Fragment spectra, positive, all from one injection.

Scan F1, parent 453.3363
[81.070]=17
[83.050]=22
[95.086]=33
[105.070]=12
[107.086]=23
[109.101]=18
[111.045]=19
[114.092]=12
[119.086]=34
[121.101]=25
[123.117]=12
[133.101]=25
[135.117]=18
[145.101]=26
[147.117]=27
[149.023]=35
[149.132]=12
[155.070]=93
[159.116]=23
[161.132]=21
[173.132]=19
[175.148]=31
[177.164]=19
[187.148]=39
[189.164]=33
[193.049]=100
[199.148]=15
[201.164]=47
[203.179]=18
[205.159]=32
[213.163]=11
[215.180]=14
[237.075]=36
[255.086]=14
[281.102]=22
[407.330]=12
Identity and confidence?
Low-mass fragments fit 173.132 C13H17+, 159.116 C12H15+, 155.070 C8H11O3+, 149.132 C11H17+, 123.117 C9H15+, 119.086 C9H11+, 114.092 C6H12NO+, 111.045 C6H7O2+, 109.101 C8H13+, 107.086 C8H11+, 105.070 C8H9+, 95.086 C7H11+, 83.050 C5H7O+, 81.070 C6H9+. Observed at 235 s.

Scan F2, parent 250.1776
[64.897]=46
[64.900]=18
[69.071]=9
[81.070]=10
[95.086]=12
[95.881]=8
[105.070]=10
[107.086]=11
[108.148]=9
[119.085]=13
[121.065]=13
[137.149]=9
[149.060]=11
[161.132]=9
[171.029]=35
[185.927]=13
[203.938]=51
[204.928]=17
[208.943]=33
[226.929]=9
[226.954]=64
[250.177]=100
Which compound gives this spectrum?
Low-mass fragments fit 95.086 C7H11+, 81.070 C6H9+, 69.071 C5H9+. Observed at 235 s.

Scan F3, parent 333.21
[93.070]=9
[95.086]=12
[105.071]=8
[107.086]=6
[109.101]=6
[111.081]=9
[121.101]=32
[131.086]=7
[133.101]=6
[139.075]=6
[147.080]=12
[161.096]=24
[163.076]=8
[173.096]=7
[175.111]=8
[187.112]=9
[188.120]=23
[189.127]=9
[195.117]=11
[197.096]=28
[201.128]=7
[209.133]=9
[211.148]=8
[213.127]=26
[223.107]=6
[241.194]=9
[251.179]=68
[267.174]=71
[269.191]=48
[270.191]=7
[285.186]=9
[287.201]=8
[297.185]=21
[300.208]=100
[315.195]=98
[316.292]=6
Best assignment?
Likely calcium adduct ion: CaC16H36NOCl+. (p = 0.51). Observed at 235 s.

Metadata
Source: Euphorbiaceae
Instrument: Q-Exactive Plus
Preparation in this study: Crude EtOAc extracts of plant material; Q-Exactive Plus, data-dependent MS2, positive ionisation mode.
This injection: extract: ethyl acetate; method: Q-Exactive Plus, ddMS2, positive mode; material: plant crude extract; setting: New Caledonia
Dataset: New Caledonian Euphorbiaceae part1
Tags: euphorbiaceae, new-caledonia
Accession: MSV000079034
